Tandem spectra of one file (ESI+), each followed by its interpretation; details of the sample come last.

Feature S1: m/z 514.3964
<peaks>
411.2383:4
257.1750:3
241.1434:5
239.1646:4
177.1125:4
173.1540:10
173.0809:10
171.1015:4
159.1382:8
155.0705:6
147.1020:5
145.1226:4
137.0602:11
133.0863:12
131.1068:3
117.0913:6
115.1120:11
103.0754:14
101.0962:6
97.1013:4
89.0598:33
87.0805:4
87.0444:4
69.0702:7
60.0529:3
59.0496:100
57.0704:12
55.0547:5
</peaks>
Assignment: Ion formula probably C25H56NO9+. It comes off at 4.6 min.
Peaks:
- 241.1434 C13H21O4+
- 239.1646 C14H23O3+
- 173.1540 C10H21O2+
- 173.0809 C8H13O4+
- 159.1382 C9H19O2+
- 155.0705 C8H11O3+
- 147.1020 C7H15O3+
- 145.1226 C8H17O2+
- 137.0602 C8H9O2+
- 133.0863 C6H13O3+
- 117.0913 C6H13O2+
- 115.1120 C7H15O+
- 103.0754 C5H11O2+
- 101.0962 C6H13O+
- 89.0598 C4H9O2+
- 69.0702 C5H9+
- 59.0496 C3H7O+
- 57.0704 C4H9+
- 55.0547 C4H7+

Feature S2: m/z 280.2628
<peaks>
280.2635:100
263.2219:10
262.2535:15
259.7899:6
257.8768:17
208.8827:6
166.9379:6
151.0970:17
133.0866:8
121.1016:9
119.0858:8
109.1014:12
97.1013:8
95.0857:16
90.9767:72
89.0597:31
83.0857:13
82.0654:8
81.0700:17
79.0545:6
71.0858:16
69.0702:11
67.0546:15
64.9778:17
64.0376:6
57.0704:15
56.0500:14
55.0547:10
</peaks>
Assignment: Ion formula probably C18H34NO+. Another ion of the same compound would help confirm this. It comes off at 4.6 min.
Peaks:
- 280.2635 C18H34NO+ (precursor)
- 262.2535 C18H32N+
- 121.1016 C9H13+
- 119.0858 C9H11+
- 109.1014 C8H13+
- 97.1013 C7H13+
- 95.0857 C7H11+
- 83.0857 C6H11+
- 82.0654 C5H8N+
- 81.0700 C6H9+
- 79.0545 C6H7+
- 71.0858 C5H11+
- 69.0702 C5H9+
- 67.0546 C5H7+
- 57.0704 C4H9+
- 56.0500 C3H6N+
- 55.0547 C4H7+

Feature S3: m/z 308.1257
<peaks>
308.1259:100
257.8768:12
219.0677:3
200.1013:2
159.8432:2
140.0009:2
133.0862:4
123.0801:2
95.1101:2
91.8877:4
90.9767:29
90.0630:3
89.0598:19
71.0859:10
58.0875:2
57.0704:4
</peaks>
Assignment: Composition C17H19NNaO3+; not identified further. Another ion of the same compound would help confirm this. It comes off at 4.7 min.

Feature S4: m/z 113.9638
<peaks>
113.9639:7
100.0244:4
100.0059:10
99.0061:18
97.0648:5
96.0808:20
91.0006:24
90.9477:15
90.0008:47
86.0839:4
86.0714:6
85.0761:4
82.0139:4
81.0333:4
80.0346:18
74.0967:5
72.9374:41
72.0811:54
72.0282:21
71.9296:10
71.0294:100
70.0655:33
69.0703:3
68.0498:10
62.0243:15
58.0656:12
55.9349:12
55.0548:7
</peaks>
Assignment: No formula scored well. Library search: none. It comes off at 4.7 min.

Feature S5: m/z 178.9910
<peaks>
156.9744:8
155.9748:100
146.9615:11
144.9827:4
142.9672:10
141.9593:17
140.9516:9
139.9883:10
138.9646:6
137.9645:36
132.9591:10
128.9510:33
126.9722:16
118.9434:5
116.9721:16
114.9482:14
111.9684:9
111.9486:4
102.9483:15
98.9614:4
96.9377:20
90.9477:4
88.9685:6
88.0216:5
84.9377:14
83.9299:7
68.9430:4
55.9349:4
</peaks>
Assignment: Likely inorganic or metal-containing ion. It comes off at 4.7 min.

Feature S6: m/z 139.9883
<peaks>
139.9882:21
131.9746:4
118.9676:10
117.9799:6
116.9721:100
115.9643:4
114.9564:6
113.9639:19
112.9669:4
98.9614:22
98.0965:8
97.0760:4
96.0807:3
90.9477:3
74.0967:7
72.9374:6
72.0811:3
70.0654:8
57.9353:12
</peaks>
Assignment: Likely inorganic or metal-containing ion. It comes off at 4.7 min.

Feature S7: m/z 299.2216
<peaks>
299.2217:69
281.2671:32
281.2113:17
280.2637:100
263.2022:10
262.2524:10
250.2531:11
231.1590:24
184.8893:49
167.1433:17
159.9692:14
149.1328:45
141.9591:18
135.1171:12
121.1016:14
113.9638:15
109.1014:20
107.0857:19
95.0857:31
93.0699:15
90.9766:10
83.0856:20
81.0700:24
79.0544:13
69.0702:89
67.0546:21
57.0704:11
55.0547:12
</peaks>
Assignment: Composition C17H31O4+; not identified further. It comes off at 4.7 min.
Peaks:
- 299.2217 C17H31O4+ (precursor)
- 281.2113 C17H29O3+
- 231.1590 C12H23O4+
- 167.1433 C11H19O+
- 149.1328 C11H17+
- 135.1171 C10H15+
- 121.1016 C9H13+
- 109.1014 C8H13+
- 107.0857 C8H11+
- 95.0857 C7H11+
- 93.0699 C7H9+
- 83.0856 C6H11+
- 81.0700 C6H9+
- 79.0544 C6H7+
- 69.0702 C5H9+
- 67.0546 C5H7+
- 57.0704 C4H9+
- 55.0547 C4H7+
Ranked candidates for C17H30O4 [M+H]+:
- 1,7-dioxacyclononadecane-8,19-dione, O=C1CCCCCCCCCCC(=O)OCCCCCO1, p=0.42
- 3,3-dimethyl-1,5-dioxacycloheptadecane-6,17-dione, CC1(C)COC(=O)CCCCCCCCCCC(=O)OC1, p=0.12
- 2,3-dimethyl-1,5-dioxacycloheptadecane-6,17-dione, CC1COC(=O)CCCCCCCCCCC(=O)OC1C, p=0.05
- none of these, p=0.41

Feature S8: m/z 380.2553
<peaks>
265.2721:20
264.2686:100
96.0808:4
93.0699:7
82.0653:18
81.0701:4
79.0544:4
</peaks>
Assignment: Likely the lipid SPBP 18:1;O2 (C18H38NO5P, [M+H]+). Much of the strong signal is not assigned to this ion. It comes off at 4.7 min.

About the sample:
Organism: Homo sapiens
Mass spectrometer: Q Exactive
Study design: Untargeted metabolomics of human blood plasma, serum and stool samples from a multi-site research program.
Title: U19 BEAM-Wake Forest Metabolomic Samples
Keywords: Serum, Plasma, Fecal
